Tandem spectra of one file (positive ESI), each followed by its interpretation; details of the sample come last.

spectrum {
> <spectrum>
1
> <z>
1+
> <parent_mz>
867.7424
585.4858|1.00 = C38H65O4+ / 59.0497|0.65 = C3H7O+ /
867.7383|0.36 = precursor / 87.0443|0.35 = C4H7O2+ /
588.5040|0.28 / 587.4993|0.27 /
303.2292|0.26 / 117.0912|0.17 = C6H13O2+ /
586.4902|0.17 / 305.2459|0.14 /
584.1812|0.09 / 115.0749|0.09 = C6H11O2+ /
346.6661|0.08 / 95.0853|0.08 = C7H11+ /
500.1788|0.07 / 218.1409|0.07 /
439.8635|0.07 / 156.8473|0.06 /
57.0342|0.06 = C3H5O+ / 94.8808|0.06 /
58.9357|0.05
}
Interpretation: C56H99O6+; most likely C56H98O6 as [M+H]+. No structure assigned. Class: Glycerolipids. Confidence 0.80. RT = 6.4 min

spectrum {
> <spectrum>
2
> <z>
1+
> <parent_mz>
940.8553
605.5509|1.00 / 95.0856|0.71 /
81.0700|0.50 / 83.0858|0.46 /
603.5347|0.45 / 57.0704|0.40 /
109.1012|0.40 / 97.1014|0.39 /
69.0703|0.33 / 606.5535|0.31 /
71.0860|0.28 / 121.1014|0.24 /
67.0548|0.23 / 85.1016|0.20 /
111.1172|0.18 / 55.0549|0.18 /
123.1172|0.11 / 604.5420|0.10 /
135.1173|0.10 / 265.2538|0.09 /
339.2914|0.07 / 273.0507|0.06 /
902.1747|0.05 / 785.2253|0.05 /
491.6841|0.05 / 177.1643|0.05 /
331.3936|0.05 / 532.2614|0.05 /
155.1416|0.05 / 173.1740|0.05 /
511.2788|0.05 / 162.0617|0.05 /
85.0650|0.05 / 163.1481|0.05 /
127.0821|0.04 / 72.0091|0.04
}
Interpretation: Low-mass fragments fit 135.1173 C10H15+, 123.1172 C9H15+, 121.1014 C9H13+, 111.1172 C8H15+, 109.1012 C8H13+, 97.1014 C7H13+, 95.0856 C7H11+, 85.1016 C6H13+, 83.0858 C6H11+, 81.0700 C6H9+, 71.0860 C5H11+, 69.0703 C5H9+, 67.0548 C5H7+, 57.0704 C4H9+, 55.0549 C4H7+. No formula scored well. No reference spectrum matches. RT = 6.0 min

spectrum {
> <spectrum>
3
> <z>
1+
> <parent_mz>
371.2300
89.0599|1.00 = C4H9O2+ / 133.0861|0.66 = C6H13O3+ /
91.0573|0.30 / 73.0288|0.23 = C3H5O2+ /
327.2008|0.19 = C14H31O8+ (loss of C2H4O) / 285.0088|0.17 /
73.0472|0.14 / 177.1125|0.14 = C8H17O4+ /
87.0442|0.06 = C4H7O2+ / 355.0717|0.05
}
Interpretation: [M+H]+ of C16H34O9; probably Octaethylene glycol, OCCOCCOCCOCCOCCOCCOCCOCCO or a near isomer. Confidence 0.87. RT = 9.0 min.
Chance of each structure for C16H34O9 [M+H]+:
- Octaethylene glycol, OCCOCCOCCOCCOCCOCCOCCOCCO (44%)
- other (56%)

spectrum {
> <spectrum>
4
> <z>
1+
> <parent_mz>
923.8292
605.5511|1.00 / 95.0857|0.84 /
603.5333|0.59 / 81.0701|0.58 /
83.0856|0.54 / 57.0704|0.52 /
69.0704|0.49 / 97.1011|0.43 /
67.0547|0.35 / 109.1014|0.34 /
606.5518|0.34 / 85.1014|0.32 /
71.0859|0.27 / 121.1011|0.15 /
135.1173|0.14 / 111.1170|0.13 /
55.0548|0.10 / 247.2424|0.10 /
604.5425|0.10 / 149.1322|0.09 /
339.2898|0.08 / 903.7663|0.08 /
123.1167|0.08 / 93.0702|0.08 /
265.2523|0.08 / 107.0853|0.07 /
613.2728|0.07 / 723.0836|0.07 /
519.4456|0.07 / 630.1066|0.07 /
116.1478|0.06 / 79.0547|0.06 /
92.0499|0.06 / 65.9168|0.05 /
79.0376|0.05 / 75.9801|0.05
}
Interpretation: Low-mass fragments fit 149.1322 C11H17+, 135.1173 C10H15+, 123.1167 C9H15+, 121.1011 C9H13+, 111.1170 C8H15+, 109.1014 C8H13+, 107.0853 C8H11+, 97.1011 C7H13+, 95.0857 C7H11+, 93.0702 C7H9+, 92.0499 C6H6N+, 85.1014 C6H13+, 83.0856 C6H11+, 81.0701 C6H9+, 79.0547 C6H7+, 71.0859 C5H11+, 69.0704 C5H9+, 67.0547 C5H7+, 57.0704 C4H9+, 55.0548 C4H7+. No formula scored well. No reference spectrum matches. RT = 6.1 min

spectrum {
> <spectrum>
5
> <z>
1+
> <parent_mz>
862.7866
265.2527|1.00 = C18H33O+ / 97.1013|0.63 = C7H13+ /
83.0858|0.59 = C6H11+ / 263.2369|0.54 = C18H31O+ /
283.2629|0.53 = C18H35O2+ / 81.0702|0.50 = C6H9+ /
95.0857|0.50 = C7H11+ / 69.0703|0.49 = C5H9+ /
247.2421|0.39 = C18H31+ / 135.1170|0.37 = C10H15+ /
245.2264|0.36 = C18H29+ / 111.1170|0.35 = C8H15+ /
57.0704|0.34 = C4H9+ / 109.1013|0.34 = C8H13+ /
121.1013|0.30 = C9H13+ / 149.1328|0.29 = C11H17+ /
71.0859|0.27 = C5H11+ / 163.1484|0.22 = C12H19+ /
123.1170|0.22 = C9H15+ / 67.0547|0.22 = C5H7+ /
55.0548|0.20 = C4H7+ / 85.1014|0.18 = C6H13+ /
107.0857|0.18 = C8H11+ / 266.2560|0.17 /
139.1118|0.16 = C9H15O+ / 93.0700|0.15 = C7H9+ /
125.1327|0.14 = C9H17+ / 147.1170|0.13 = C11H15+ /
125.0963|0.13 = C8H13O+ / 161.1328|0.12 = C12H17+ /
153.1274|0.12 = C10H17O+ / 133.1013|0.12 = C10H13+ /
167.1434|0.11 = C11H19O+ / 529.4980|0.11 = C36H65O2+ /
137.1328|0.11 = C10H17+ / 97.0650|0.10 = C6H9O+
}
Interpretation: Tentative composition C54H104NO6+. RT = 6.2 min

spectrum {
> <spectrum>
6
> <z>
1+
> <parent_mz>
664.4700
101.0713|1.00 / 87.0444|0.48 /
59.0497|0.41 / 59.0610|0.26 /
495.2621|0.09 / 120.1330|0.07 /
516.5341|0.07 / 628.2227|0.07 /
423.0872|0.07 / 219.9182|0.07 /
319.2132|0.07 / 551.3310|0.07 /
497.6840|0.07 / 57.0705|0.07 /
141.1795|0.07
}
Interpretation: Low-mass fragments fit 101.0713 C4H9N2O+, 87.0444 C4H7O2+, 59.0610 C2H7N2+, 59.0497 C3H7O+, 57.0705 C4H9+. No formula scored well. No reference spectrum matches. RT = 6.6 min

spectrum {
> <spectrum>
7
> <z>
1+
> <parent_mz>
845.7606
265.2530|1.00 = C18H33O+ / 69.0702|0.88 = C5H9+ /
95.0857|0.77 = C7H11+ / 83.0857|0.68 = C6H11+ /
81.0700|0.67 = C6H9+ / 97.1013|0.66 = C7H13+ /
263.2367|0.63 = C18H31O+ / 135.1169|0.51 = C10H15+ /
121.1016|0.46 = C9H13+ / 247.2427|0.45 = C18H31+ /
57.0705|0.45 = C4H9+ / 111.1174|0.41 = C8H15+ /
71.0861|0.40 = C5H11+ / 109.1015|0.40 = C8H13+ /
55.0548|0.36 = C4H7+ / 283.2637|0.34 = C18H35O2+ /
245.2268|0.33 = C18H29+ / 149.1326|0.32 = C11H17+ /
67.0547|0.32 = C5H7+ / 93.0701|0.26 = C7H9+ /
107.0856|0.24 = C8H11+ / 139.1115|0.23 = C9H15O+ /
87.0443|0.23 = C4H7O2+ / 163.1477|0.22 = C12H19+ /
133.1014|0.22 = C10H13+ / 161.1333|0.14 = C12H17+ /
97.0650|0.14 = C6H9O+ / 85.1013|0.13 = C6H13+ /
119.0858|0.12 = C9H11+ / 175.1489|0.11 = C13H19+ /
125.1328|0.11 = C9H17+ / 137.1334|0.11 = C10H17+ /
123.1171|0.11 = C9H15+ / 167.1432|0.10 = C11H19O+ /
266.2561|0.10 / 147.1172|0.10 = C11H15+
}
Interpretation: Tentative composition C54H101O6+. This ion alone may not settle the call. Confidence 0.73. RT = 6.2 min

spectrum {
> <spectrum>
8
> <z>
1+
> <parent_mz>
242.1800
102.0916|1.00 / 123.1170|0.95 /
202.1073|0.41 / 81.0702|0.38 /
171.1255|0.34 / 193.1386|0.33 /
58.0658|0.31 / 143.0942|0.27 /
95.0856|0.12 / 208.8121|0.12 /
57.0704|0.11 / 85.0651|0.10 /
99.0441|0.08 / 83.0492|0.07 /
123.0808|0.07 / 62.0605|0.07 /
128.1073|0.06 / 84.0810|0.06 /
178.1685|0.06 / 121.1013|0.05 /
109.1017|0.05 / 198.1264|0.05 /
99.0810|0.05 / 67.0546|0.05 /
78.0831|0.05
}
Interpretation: No formula scored well. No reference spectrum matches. RT = 1.9 min

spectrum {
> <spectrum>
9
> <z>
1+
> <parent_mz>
842.7100
264.2685|1.00 = C18H34N+ / 292.3002|0.37 = C20H38N+ /
278.2844|0.27 = C19H36N+ / 252.2686|0.13 = C17H34N+ /
644.6293|0.13 = C47H80+• / 59.0499|0.09 = C3H7O+ /
834.3135|0.08 / 662.6475|0.08 = C43H84NO3+ /
280.3021|0.07 = C19H38N+ / 82.0655|0.07 = C5H8N+ /
110.9275|0.07 / 272.7440|0.06 /
109.1016|0.06 = C8H13+ / 63.9227|0.06
}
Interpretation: Probably HexCer 43:1;O3, C49H95NO9, as [M+H]+. Confidence 0.89. RT = 5.9 min

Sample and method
Instrument: Q Exactive
Method: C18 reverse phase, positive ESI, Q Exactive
Run type: blank
Keywords: SEED, untargeted metabolomics, fecal
